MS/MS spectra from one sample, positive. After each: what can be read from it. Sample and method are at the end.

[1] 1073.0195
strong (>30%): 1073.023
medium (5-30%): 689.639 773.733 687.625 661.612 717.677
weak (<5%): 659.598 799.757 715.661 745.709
Ion formula C69H134NO6+; adduct and structure open. Likely class: Glycerolipids. tR 12.4 min.
Assigned peaks: 1073.023 C69H134NO6+ precursor | 799.757 C53H99O4+ | 745.709 C49H93O4+ | 717.677 C47H89O4+ | 715.661 C47H87O4+ | 687.625 C45H83O4+ | 661.612 C43H81O4+ | 659.598 C43H79O4+

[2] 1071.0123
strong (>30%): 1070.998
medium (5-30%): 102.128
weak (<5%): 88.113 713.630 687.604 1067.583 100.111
Fragments with one fitting formula: 102.128 C6H16N+, 88.113 C5H14N+. No confident formula. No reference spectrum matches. tR 11.3 min.

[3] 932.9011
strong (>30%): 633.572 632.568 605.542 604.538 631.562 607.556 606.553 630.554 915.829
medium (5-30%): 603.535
Best ion formula, uncertain: C60H118NO5+. This ion alone may not settle the call. tR 10.9 min.

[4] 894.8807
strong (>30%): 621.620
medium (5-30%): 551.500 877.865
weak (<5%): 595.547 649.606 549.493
Best ion formula, uncertain: C57H116NO5+. tR 11.8 min.
Assigned peaks: 621.620 C41H81O3+

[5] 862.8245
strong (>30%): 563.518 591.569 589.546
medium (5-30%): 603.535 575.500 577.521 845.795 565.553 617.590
Ion formula C55H108NO5+; adduct and structure open. Likely class: Glycerolipids. tR 11.0 min.
Assigned peaks: 845.795 C55H105O5+ | 617.590 C41H77O3+ | 591.569 C39H75O3+ | 589.546 C38H71NO3+• | 577.521 C37H69O4+ | 565.553 C37H73O3+

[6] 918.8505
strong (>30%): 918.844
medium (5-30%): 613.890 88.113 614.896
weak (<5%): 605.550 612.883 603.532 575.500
Best ion formula, uncertain: C58H112NO6+. tR 10.4 min.

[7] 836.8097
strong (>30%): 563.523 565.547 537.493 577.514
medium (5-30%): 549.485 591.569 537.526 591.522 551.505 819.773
Ion formula C53H106NO5+; adduct and structure open. This scan alone may not settle the call. tR 11.0 min.

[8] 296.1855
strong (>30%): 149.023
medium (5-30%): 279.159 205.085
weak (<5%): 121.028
Likely Dibutyl phthalate, CCCCOC(=O)c1ccccc1C(=O)OCCCC or a close isomer (C16H22O4, [M+NH4]+). Likely class: Benzene and substituted derivatives. tR 12.5 min.
Assigned peaks: 279.159 C16H23O4+ | 149.023 C8H5O3+
Ranked candidates for C16H22O4 [M+NH4]+: 45% Dibutyl phthalate, CCCCOC(=O)c1ccccc1C(=O)OCCCC | 3% Diisobutyl phthalate, CC(C)COC(=O)c1ccccc1C(=O)OCC(C)C | 52% none of these

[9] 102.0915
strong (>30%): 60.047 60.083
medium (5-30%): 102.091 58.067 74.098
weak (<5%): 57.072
Best ion formula, uncertain: C5H12NO+. tR 12.3 min.

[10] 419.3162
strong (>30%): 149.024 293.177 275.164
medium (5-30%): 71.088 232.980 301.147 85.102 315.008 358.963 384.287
Fragments with one fitting formula: 85.102 C6H13+. No confident formula. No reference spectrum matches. tR 12.4 min.

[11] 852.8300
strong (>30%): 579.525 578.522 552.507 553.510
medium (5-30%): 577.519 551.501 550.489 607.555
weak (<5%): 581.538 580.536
Best ion formula, uncertain: C54H108NO5+. The selected precursor is its M+2 isotope peak. tR 10.5 min.

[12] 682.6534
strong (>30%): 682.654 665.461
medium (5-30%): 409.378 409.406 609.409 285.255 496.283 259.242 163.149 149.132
Fragments with one fitting formula: 163.149 C12H19+, 149.132 C11H17+. No confident formula. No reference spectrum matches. tR 10.2 min.

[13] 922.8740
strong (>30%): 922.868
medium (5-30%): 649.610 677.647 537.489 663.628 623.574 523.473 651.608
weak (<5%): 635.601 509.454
No confident formula. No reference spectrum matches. tR 11.4 min.

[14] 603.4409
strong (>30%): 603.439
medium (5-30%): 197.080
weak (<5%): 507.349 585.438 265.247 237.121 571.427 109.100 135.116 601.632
Fragments with one fitting formula: 109.100 C8H13+. No confident formula. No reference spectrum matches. tR 10.0 min.

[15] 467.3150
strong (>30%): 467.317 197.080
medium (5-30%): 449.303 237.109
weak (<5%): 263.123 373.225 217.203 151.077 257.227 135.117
Precursor loses H2O to 449.303. Fragments with one fitting formula: 135.117 C10H15+. No confident formula. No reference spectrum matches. tR 10.0 min.

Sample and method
Species: Homo sapiens
Sample: dose: 200 uM; time: 24 hours; genotype: empty vector; material: cells; treatment: BSA-oleic acid; method: positive mode QTOF; medium: delipidated serum DMEM; strain: HuH-7_Lok
Project: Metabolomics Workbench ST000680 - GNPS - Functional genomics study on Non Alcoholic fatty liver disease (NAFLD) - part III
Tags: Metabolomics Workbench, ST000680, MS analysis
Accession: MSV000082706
